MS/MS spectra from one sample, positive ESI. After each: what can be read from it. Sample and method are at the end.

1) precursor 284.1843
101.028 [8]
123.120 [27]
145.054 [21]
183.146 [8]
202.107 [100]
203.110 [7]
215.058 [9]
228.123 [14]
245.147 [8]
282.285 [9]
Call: Best ion formula, uncertain: C15H26NO4+. Elutes at 3.0 min.

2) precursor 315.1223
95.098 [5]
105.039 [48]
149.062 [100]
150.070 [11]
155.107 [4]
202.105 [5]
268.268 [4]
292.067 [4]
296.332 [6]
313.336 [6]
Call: Best ion formula, uncertain: C18H19O5+. This scan alone may not settle the call. Some main peaks are unassigned, so the spectrum may be mixed. Elutes at 5.6 min.

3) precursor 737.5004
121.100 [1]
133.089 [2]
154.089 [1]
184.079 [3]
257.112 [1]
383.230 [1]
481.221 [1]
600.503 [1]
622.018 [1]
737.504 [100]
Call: Best ion formula, uncertain: C36H74NaO13+. Another ion of the same compound would help confirm this. Elutes at 6.4 min.

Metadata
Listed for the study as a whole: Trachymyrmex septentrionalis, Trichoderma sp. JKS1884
MS platform: maXis
Study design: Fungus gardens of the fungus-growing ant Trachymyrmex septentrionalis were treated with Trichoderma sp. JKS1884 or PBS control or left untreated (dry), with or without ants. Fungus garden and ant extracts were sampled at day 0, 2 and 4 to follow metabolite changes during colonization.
Sample metadata: material: ants; extract: dichloromethane:methanol 2:1; treatment: Trichoderma sp. JKS1884; time: day 4
Study: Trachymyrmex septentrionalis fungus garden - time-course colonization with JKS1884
